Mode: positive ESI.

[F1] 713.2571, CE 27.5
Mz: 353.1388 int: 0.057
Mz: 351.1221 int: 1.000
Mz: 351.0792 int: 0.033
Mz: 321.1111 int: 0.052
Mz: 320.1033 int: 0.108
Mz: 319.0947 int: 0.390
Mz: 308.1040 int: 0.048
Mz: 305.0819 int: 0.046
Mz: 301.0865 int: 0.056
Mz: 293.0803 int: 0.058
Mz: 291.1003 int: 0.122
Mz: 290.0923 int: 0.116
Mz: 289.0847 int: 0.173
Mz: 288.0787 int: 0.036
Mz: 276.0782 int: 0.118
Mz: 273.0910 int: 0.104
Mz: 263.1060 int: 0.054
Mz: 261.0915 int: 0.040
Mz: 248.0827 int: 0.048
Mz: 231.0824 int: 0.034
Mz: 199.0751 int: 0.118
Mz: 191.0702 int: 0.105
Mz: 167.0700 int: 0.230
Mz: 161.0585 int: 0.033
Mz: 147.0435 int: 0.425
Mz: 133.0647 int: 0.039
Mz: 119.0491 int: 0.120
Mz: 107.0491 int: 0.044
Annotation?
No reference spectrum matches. Tentative formulas, best first: C33H46O15P+ (score 0.17, explains 100%).

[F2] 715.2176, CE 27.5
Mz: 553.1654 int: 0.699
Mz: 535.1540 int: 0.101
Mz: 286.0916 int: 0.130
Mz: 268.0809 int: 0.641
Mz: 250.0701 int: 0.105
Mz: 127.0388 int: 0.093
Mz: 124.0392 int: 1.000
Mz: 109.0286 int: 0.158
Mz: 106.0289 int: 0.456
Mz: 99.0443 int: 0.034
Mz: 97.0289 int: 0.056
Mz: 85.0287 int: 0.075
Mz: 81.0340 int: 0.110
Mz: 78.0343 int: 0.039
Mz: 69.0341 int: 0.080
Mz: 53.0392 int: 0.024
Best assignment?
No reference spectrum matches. Tentative formulas, best first: C30H39N2O18+ (score 0.14, explains 100%). Neutral losses: C6H10O5 to 553.1654, C6H12O6 to 535.1540. Small ions: 127.0388 C6H7O3+, 124.0392 C6H6NO2+, 109.0286 C6H5O2+, 97.0289 C5H5O2+, 85.0287 C4H5O2+, 81.0340 C5H5O+, 69.0341 C4H5O+.

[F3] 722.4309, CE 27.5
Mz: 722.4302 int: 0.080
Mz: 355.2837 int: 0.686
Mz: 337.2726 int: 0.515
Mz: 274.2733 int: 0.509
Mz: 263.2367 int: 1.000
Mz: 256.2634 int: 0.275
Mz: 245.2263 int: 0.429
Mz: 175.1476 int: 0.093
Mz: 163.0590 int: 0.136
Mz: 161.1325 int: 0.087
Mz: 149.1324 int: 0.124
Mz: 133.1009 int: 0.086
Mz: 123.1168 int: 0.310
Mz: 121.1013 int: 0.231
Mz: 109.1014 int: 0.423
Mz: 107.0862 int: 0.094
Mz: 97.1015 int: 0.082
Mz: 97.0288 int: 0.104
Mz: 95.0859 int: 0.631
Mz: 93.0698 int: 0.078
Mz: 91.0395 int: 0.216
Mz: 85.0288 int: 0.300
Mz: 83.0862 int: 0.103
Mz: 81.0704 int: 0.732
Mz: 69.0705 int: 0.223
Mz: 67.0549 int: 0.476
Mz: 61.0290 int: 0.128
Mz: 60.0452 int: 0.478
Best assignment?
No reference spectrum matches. Tentative formulas, best first: C35H64NO14+ (score 0.49, explains 91%). Small ions: 161.1325 C12H17+, 149.1324 C11H17+, 133.1009 C10H13+, 123.1168 C9H15+, 121.1013 C9H13+, 109.1014 C8H13+, 107.0862 C8H11+, 97.1015 C7H13+, 97.0288 C5H5O2+, 95.0859 C7H11+, 93.0698 C7H9+, 91.0395 C3H7O3+, 85.0288 C4H5O2+, 83.0862 C6H11+, 81.0704 C6H9+, 69.0705 C5H9+, 67.0549 C5H7+, 61.0290 C2H5O2+.

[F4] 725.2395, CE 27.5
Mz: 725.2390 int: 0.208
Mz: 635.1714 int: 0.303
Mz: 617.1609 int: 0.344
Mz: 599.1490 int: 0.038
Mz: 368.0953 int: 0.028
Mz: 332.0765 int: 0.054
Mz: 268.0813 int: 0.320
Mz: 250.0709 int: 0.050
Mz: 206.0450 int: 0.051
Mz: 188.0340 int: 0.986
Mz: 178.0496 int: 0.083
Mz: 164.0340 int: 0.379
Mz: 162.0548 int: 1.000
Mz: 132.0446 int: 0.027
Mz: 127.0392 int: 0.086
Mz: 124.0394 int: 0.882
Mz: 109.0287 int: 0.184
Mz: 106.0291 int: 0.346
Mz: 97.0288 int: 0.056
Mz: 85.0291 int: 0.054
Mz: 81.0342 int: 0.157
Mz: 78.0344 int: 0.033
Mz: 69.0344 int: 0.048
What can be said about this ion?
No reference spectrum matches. Tentative formulas, best first: C32H41N2O17+ (score 0.15, explains 98%). Small ions: 127.0392 C6H7O3+, 124.0394 C6H6NO2+, 109.0287 C6H5O2+, 97.0288 C5H5O2+, 85.0291 C4H5O2+, 81.0342 C5H5O+.

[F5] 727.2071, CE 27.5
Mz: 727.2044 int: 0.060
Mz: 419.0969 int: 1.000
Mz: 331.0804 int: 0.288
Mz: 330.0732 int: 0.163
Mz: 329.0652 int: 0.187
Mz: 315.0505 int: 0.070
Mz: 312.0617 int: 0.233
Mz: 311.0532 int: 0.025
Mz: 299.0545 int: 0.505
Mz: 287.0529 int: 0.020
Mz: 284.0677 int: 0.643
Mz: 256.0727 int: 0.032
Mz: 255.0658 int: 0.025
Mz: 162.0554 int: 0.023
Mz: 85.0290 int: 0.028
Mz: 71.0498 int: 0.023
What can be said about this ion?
Ion formula probably C32H39O19+. Estimated probability 0.82.
Fragment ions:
  727.2044 C32H39O19+ (precursor)
  419.0969 C20H19O10+
  331.0804 C17H15O7+
  330.0732 C17H14O7+•
  329.0652 C17H13O7+
  315.0505 C16H11O7+
  312.0617 C17H12O6+•
  299.0545 C16H11O6+
  284.0677 C16H12O5+•

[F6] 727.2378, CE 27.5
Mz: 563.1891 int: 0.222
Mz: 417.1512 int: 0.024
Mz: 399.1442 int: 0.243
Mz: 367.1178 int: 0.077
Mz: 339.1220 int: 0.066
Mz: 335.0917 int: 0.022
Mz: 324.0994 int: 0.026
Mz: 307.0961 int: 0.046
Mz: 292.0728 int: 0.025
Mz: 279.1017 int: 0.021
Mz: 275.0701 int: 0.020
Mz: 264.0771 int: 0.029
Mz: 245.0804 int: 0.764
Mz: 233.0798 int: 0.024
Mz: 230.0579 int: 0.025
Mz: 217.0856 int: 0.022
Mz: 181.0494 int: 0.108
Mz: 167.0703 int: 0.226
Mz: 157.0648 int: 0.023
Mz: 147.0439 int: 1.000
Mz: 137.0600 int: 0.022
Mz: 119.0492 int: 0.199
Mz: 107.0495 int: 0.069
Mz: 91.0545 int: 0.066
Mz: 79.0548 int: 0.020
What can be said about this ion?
C40H39O13+; most likely C40H38O13 as [M+H]+. No structure assigned. Estimated probability 0.72.
Possible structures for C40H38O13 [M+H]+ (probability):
  COc1cc(C2OC(c3cc(OC)c(O)c(OC)c3)C(COC(=O)C=Cc3ccc(O)cc3)C2COC(=O)C=Cc2ccc(O)cc2)cc(C=O)c1O (10%)
  something else (90%)
Fragment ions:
  563.1891 C31H31O10+ loss of C9H8O3
  399.1442 C22H23O7+
  367.1178 C21H19O6+
  339.1220 C20H19O5+
  307.0961 C19H15O4+
  245.0804 C14H13O4+
  181.0494 C9H9O4+
  167.0703 C9H11O3+
  147.0439 C9H7O2+
  119.0492 C8H7O+
  107.0495 C7H7O+
  91.0545 C7H7+

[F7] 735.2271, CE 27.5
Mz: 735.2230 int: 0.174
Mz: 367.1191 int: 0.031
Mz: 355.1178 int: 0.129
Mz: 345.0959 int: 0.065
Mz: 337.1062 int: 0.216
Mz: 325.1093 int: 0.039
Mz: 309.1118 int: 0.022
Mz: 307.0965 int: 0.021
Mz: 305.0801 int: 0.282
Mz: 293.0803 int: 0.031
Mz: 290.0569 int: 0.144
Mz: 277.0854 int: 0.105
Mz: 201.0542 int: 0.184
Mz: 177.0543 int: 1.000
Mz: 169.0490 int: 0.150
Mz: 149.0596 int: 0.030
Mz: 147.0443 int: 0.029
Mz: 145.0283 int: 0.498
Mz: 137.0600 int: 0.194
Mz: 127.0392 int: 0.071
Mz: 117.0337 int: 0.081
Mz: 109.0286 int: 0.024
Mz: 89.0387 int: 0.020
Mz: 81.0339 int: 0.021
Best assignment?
Ion formula probably C38H39O15+. Estimated probability 0.55.
Fragment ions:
  735.2230 C38H39O15+ (precursor)
  355.1178 C20H19O6+
  345.0959 C18H17O7+
  337.1062 C20H17O5+
  305.0801 C19H13O4+
  290.0569 C18H10O4+•
  277.0854 C18H13O3+
  201.0542 C12H9O3+
  177.0543 C10H9O3+
  169.0490 C8H9O4+
  145.0283 C9H5O2+
  137.0600 C8H9O2+
  127.0392 C6H7O3+
  117.0337 C8H5O+

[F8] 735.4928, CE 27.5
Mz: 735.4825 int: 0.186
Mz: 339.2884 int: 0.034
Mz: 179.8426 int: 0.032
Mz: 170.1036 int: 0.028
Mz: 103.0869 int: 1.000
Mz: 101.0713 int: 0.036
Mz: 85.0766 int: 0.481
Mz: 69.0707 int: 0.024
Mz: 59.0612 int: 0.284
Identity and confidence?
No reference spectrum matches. Tentative formulas, best first: C44H67N2O7+ (score 0.10, explains 67%). Small ions: 103.0869 C4H11N2O+, 85.0766 C4H9N2+.

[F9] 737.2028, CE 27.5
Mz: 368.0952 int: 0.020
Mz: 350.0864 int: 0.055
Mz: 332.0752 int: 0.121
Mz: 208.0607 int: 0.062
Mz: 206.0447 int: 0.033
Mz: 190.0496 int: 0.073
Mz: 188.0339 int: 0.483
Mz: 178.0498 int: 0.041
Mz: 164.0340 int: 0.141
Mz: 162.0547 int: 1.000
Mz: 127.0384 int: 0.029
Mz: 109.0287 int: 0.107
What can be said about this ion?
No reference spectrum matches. Tentative formulas, best first: C32H37N2O18+ (score 0.16, explains 100%). Small ions: 109.0287 C6H5O2+.

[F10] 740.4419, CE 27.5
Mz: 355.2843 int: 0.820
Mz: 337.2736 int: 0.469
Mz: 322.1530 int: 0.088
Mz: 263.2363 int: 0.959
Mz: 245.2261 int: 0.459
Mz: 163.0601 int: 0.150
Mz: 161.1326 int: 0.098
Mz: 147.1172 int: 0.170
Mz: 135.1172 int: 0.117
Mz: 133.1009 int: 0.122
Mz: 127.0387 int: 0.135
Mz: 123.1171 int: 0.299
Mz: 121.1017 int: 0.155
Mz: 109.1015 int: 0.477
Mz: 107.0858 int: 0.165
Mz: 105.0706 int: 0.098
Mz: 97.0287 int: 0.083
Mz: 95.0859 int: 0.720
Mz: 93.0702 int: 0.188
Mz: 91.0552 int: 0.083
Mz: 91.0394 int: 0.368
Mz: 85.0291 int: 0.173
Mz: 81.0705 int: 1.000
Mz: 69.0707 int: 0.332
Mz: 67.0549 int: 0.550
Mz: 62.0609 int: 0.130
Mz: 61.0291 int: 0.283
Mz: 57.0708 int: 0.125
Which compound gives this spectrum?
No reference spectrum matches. Tentative formulas, best first: C35H66NO15+ (score 0.65, explains 92%). Assuming C35H66NO15+: fragments: 355.2843 C21H39O4+, 337.2736 C21H37O3+, 263.2363 C18H31O+, 245.2261 C18H29+, 163.0601 C6H11O5+, 161.1326 C12H17+, 147.1172 C11H15+, 135.1172 C10H15+, 133.1009 C10H13+, 127.0387 C6H7O3+, 123.1171 C9H15+, 121.1017 C9H13+, 109.1015 C8H13+, 107.0858 C8H11+, 105.0706 C8H9+, 97.0287 C5H5O2+, 95.0859 C7H11+, 93.0702 C7H9+, 91.0552 C7H7+, 91.0394 C3H7O3+, 85.0291 C4H5O2+, 81.0705 C6H9+, 69.0707 C5H9+, 67.0549 C5H7+, 61.0291 C2H5O2+, 57.0708 C4H9+.

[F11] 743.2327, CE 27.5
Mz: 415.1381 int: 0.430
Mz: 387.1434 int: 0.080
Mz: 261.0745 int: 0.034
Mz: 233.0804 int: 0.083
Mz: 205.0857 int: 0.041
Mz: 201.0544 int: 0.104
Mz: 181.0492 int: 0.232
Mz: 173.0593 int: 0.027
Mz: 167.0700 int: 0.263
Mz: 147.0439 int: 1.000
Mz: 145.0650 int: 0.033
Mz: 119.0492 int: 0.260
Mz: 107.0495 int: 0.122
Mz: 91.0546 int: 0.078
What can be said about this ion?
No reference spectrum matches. Tentative formulas, best first: C40H39O14+ (score 0.59, explains 97%). The first would be C40H38O14 as [M+H]+. Assuming C40H39O14+: fragments: 415.1381 C22H23O8+, 387.1434 C21H23O7+, 233.0804 C13H13O4+, 205.0857 C12H13O3+, 201.0544 C12H9O3+, 181.0492 C9H9O4+, 167.0700 C9H11O3+, 147.0439 C9H7O2+, 119.0492 C8H7O+, 107.0495 C7H7O+, 91.0546 C7H7+.

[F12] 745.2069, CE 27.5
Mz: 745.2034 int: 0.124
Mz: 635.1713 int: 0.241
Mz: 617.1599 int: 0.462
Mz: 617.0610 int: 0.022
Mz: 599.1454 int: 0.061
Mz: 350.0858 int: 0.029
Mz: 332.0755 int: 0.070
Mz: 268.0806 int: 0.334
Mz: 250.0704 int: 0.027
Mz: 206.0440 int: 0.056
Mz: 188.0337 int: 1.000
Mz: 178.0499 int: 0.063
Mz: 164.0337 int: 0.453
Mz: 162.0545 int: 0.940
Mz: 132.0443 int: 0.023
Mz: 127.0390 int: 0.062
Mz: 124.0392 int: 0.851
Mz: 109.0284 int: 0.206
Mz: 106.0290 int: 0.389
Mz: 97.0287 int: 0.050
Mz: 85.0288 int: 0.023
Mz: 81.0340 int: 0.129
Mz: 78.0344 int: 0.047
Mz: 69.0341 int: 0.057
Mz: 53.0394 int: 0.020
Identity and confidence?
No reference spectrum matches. No formula scored well. Small ions: 127.0390 C6H7O3+, 124.0392 C6H6NO2+, 109.0284 C6H5O2+, 81.0340 C5H5O+, 69.0341 C4H5O+.

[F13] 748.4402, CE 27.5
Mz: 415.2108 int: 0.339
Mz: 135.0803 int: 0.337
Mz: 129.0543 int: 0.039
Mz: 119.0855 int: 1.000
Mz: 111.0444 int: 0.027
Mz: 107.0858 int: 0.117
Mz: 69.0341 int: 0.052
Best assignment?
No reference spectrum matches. Tentative formulas, best first: C37H67NO12P+ (score 0.45, explains 97%); C44H62NO9+ (score 0.20, explains 95%). Small ions: 119.0855 C9H11+, 107.0858 C8H11+, 69.0341 C4H5O+.

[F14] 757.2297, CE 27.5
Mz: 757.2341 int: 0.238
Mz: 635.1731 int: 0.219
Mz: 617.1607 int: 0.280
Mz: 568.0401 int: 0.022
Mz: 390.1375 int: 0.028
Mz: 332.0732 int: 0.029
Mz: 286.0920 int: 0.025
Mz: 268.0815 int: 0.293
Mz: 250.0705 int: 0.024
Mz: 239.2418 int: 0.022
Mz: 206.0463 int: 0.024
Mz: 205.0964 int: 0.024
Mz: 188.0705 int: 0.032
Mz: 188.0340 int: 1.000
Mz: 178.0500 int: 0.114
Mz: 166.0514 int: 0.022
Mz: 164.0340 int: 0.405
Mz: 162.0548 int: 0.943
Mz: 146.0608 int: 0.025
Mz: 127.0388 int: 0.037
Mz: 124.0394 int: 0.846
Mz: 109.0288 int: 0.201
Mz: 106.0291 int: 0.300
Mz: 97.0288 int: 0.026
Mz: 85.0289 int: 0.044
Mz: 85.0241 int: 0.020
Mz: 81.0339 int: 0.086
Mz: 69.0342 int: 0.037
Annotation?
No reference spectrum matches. Tentative formulas, best first: C32H41N2O19+ (score 0.16, explains 100%). Small ions: 124.0394 C6H6NO2+, 109.0288 C6H5O2+, 81.0339 C5H5O+.

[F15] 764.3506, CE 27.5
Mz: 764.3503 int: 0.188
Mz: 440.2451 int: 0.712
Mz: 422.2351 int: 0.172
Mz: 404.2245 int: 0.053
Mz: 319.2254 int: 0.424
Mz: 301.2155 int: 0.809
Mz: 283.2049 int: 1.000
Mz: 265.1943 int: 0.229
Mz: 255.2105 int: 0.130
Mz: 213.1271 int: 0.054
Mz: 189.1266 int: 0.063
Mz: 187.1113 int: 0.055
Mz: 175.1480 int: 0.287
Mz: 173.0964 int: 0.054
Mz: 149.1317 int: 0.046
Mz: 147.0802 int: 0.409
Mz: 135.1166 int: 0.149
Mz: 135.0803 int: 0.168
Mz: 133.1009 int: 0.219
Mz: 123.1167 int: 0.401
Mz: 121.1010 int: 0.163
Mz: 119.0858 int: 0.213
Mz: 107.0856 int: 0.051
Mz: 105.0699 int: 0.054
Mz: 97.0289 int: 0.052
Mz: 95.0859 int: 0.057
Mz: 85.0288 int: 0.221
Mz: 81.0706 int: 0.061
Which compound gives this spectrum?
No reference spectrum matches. No formula scored well. Neutral losses: C12H20O10 to 440.2451. Small ions: 135.1166 C10H15+, 135.0803 C9H11O+, 133.1009 C10H13+, 123.1167 C9H15+, 121.1010 C9H13+, 119.0858 C9H11+, 107.0856 C8H11+, 105.0699 C8H9+, 97.0289 C5H5O2+, 95.0859 C7H11+, 85.0288 C4H5O2+, 81.0706 C6H9+.

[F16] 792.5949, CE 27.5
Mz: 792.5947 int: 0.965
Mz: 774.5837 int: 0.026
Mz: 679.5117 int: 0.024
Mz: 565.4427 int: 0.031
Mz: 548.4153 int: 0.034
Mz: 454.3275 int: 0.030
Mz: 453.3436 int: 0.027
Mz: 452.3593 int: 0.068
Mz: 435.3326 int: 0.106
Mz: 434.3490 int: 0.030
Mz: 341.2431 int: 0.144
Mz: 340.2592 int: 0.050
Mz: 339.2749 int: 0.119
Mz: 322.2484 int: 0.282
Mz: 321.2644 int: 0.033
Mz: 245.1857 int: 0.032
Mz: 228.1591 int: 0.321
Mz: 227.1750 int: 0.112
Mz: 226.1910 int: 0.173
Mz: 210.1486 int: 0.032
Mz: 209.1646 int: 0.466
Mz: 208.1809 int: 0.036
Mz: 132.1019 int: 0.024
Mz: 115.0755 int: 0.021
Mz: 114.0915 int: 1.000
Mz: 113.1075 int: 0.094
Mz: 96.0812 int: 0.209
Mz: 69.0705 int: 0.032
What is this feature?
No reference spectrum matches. No formula scored well. Small ions: 114.0915 C6H12NO+, 113.1075 C6H13N2+, 96.0812 C6H10N+.

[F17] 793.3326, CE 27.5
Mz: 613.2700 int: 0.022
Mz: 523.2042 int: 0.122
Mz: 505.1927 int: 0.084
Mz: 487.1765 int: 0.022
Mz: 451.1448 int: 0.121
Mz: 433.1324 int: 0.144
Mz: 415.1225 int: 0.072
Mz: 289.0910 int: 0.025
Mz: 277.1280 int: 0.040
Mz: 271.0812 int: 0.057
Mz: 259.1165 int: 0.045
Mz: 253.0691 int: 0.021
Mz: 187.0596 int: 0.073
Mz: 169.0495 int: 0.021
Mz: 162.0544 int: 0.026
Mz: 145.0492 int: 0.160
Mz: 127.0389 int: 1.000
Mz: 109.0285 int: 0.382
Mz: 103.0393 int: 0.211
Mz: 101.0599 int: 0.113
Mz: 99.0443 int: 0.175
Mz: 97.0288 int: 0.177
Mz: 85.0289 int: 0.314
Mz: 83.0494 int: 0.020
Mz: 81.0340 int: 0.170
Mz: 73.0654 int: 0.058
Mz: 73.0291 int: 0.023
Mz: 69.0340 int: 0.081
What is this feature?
C32H57O22+; most likely C32H56O22 as [M+H]+. No structure assigned. Estimated probability 0.74.
Fragment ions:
  523.2042 C22H35O14+
  451.1448 C18H27O13+
  415.1225 C18H23O11+
  277.1280 C12H21O7+
  271.0812 C12H15O7+
  187.0596 C8H11O5+
  145.0492 C6H9O4+
  127.0389 C6H7O3+
  109.0285 C6H5O2+
  103.0393 C4H7O3+
  101.0599 C5H9O2+
  99.0443 C5H7O2+
  97.0288 C5H5O2+
  85.0289 C4H5O2+
  81.0340 C5H5O+
  73.0654 C4H9O+
  69.0340 C4H5O+

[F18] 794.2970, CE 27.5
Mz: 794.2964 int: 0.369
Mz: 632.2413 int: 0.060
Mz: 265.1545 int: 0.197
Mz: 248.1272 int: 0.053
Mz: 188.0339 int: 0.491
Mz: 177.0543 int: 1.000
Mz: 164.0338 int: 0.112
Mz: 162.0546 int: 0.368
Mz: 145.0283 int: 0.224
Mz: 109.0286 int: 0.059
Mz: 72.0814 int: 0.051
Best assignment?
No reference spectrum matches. No formula scored well. Small ions: 109.0286 C6H5O2+, 72.0814 C4H10N+.

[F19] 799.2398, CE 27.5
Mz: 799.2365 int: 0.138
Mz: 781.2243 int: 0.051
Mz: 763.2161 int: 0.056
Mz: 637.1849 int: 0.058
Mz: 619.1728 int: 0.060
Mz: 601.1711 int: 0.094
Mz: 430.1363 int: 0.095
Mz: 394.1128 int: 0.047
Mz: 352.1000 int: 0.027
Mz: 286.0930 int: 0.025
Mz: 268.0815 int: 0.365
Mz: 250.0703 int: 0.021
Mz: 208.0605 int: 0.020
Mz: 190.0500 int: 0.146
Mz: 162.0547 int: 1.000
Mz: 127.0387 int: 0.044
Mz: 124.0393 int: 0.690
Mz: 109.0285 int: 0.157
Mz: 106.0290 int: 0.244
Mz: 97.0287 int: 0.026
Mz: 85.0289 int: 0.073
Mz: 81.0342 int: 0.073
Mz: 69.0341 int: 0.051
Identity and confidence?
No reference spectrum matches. No formula scored well. Small ions: 124.0393 C6H6NO2+, 109.0285 C6H5O2+, 85.0289 C4H5O2+, 81.0342 C5H5O+, 69.0341 C4H5O+.

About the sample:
Source given for the study: Oryza sativa
Instrument: Q Exactive
Study: Reference metabolome of Oryza sativa, several tissues, redundant spectra removed
